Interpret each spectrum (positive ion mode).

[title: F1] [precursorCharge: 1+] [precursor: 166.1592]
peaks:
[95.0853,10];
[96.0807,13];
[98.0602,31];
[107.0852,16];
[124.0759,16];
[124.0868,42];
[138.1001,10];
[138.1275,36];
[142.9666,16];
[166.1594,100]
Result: Composition C11H20N+; not identified further. This ion alone may not settle the call. Elutes at 406 s.

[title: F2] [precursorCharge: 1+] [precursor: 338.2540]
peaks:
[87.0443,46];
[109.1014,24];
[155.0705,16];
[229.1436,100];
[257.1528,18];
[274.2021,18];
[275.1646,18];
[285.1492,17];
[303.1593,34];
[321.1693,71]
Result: Small ions: 109.1014 C8H13+, 87.0443 C4H7O2+. Formula: undetermined. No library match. Elutes at 407 s.

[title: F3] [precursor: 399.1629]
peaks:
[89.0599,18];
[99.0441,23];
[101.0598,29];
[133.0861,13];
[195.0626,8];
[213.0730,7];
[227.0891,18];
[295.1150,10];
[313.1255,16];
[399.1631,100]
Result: C17H28NaO9+; most likely C17H28O9 as [M+Na]+. No structure assigned. Likely class: Carboxylic acids and derivatives. This ion alone may not settle the call. Confidence 0.86. Elutes at 429 s.
Assigned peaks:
89.0599 = C4H9O2+
99.0441 = C5H7O2+
101.0598 = C5H9O2+
133.0861 = C6H13O3+
195.0626 = C8H12NaO4+
213.0730 = C8H14NaO5+
227.0891 = C9H16NaO5+
295.1150 = C13H20NaO6+
313.1255 = C13H22NaO7+ loss of C4H6O2
399.1631 = C17H28NaO9+ precursor

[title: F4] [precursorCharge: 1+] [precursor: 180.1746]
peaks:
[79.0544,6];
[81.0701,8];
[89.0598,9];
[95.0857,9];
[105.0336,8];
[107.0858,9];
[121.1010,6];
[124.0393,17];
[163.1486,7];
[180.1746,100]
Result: Composition C12H22N+; not identified further. May be an in-source fragment. Confidence 0.99. Elutes at 452 s.
Assigned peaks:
79.0544 = C6H7+
81.0701 = C6H9+ loss of C6H13N
95.0857 = C7H11+ loss of C5H11N
107.0858 = C8H11+ loss of C4H11N
121.1010 = C9H13+ loss of C3H9N
163.1486 = C12H19+ loss of NH3
180.1746 = C12H22N+ precursor

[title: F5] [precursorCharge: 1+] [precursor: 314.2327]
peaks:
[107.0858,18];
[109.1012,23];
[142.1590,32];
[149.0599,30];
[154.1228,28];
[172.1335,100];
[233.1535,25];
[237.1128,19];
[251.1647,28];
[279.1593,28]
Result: Ion formula probably C17H32NO4+. Confidence 0.81. Elutes at 467 s.
Assigned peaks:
107.0858 = C8H11+
109.1012 = C8H13+
142.1590 = C9H20N+
149.0599 = C9H9O2+
154.1228 = C9H16NO+
172.1335 = C9H18NO2+
233.1535 = C15H21O2+ loss of C2H11NO2
251.1647 = C15H23O3+ loss of C2H9NO

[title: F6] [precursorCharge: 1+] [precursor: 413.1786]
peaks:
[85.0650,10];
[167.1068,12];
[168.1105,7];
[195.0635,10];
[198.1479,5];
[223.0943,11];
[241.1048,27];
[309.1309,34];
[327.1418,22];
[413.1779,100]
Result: Ion formula probably C18H30NaO9+. Confidence 0.54. Elutes at 473 s.
Assigned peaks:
85.0650 = C5H9O+
167.1068 = C10H15O2+
195.0635 = C8H12NaO4+
223.0943 = C10H16NaO4+
241.1048 = C10H18NaO5+
309.1309 = C14H22NaO6+
327.1418 = C14H24NaO7+ loss of C4H6O2
413.1779 = C18H30NaO9+ precursor

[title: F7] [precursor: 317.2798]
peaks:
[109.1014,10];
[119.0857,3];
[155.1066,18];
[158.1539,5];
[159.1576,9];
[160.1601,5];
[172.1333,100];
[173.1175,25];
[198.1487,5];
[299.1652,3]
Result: Composition C17H37N2O3+; not identified further. This scan alone may not settle the call. Confidence 0.93. Elutes at 496 s.
Assigned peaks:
109.1014 = C8H13+
155.1066 = C9H15O2+
158.1539 = C9H20NO+
172.1333 = C9H18NO2+
173.1175 = C9H17O3+

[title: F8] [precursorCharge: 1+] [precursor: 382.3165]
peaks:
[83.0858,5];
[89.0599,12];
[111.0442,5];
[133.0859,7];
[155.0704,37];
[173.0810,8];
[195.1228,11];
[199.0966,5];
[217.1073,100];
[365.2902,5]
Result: Small ions: 173.0810 C8H13O4+, 155.0704 C8H11O3+, 133.0859 C6H13O3+, 89.0599 C4H9O2+. Formula: undetermined. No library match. Elutes at 504 s.

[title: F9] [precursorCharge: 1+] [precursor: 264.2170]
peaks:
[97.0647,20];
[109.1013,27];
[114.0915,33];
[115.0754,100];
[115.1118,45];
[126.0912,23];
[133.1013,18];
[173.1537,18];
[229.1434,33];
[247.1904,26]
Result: Ion formula probably C13H30NO4+. Confidence 0.89. Elutes at 526 s.
Assigned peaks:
97.0647 = C6H9O+
109.1013 = C8H13+
114.0915 = C6H12NO+
115.0754 = C6H11O2+
115.1118 = C7H15O+
126.0912 = C7H12NO+
133.1013 = C10H13+
173.1537 = C10H21O2+ loss of C3H9NO2
247.1904 = C13H27O4+ loss of NH3

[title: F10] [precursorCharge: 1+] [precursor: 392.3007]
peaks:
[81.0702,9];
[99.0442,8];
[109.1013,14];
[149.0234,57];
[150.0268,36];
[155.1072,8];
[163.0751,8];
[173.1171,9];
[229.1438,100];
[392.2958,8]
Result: Small ions: 173.1171 C9H17O3+, 155.1072 C9H15O2+, 109.1013 C8H13+, 99.0442 C5H7O2+, 81.0702 C6H9+. Formula: undetermined. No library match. Elutes at 527 s.

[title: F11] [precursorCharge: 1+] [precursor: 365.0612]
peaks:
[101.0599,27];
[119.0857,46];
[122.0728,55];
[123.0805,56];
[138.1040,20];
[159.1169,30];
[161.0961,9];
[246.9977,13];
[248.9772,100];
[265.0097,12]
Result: Small ions: 159.1169 C12H15+, 123.0805 C8H11O+, 119.0857 C9H11+, 101.0599 C5H9O2+. Candidate ion formulas, none certain: C15H18BrN4O2+ 0.29. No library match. Elutes at 540 s.

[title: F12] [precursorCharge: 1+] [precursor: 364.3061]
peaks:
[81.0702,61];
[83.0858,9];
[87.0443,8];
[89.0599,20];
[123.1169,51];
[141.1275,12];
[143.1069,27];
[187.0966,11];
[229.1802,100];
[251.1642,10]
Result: Ion formula probably C19H42NO5+. This ion alone may not settle the call. Confidence 0.63. Elutes at 597 s.
Assigned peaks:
81.0702 = C6H9+
83.0858 = C6H11+
87.0443 = C4H7O2+
123.1169 = C9H15+
141.1275 = C9H17O+
143.1069 = C8H15O2+
187.0966 = C9H15O4+

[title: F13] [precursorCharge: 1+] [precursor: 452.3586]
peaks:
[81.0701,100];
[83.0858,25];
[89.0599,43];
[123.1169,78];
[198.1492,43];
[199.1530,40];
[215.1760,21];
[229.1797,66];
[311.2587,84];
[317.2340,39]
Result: Ion formula probably C23H50NO7+. This ion alone may not settle the call. Confidence 0.73. Elutes at 599 s.
Assigned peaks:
81.0701 = C6H9+
83.0858 = C6H11+
89.0599 = C4H9O2+
123.1169 = C9H15+
198.1492 = C11H20NO2+
229.1797 = C13H25O3+

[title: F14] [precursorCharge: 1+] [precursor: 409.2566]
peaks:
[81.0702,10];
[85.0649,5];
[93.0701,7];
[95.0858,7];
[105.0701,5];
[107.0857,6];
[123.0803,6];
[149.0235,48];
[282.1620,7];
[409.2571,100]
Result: Small ions: 123.0803 C8H11O+, 107.0857 C8H11+, 105.0701 C8H9+, 95.0858 C7H11+, 93.0701 C7H9+, 85.0649 C5H9O+, 81.0702 C6H9+. Candidate ion formulas, none certain: C21H38NaO6+ 0.08. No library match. Elutes at 622 s.

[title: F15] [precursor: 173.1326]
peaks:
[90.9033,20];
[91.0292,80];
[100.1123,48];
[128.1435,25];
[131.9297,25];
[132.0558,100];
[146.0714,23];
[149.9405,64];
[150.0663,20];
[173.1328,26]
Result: Ion formula probably C13H17+. This spectrum alone may not be enough to confirm it. Much of the strong signal is not assigned to this ion. Elutes at 687 s.

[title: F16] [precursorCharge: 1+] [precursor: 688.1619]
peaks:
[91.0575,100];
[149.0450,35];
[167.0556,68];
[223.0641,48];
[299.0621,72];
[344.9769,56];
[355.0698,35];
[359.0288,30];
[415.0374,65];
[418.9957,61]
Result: Reads as siloxane background ion. Confidence 0.95. Elutes at 703 s.

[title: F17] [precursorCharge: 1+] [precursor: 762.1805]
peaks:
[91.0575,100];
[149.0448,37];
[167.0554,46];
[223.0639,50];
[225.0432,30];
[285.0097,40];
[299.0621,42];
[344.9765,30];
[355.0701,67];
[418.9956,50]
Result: Reads as siloxane background ion. Confidence 0.95. Elutes at 733 s.

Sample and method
Source given for the study: environmental samples
MS platform: Q Exactive
Setting: coral reef
Material: reef water dissolved organic matter
Project: Moorea2021 Diel PearlJam Recharge
Tags: Coral reefs, DOM
Accession: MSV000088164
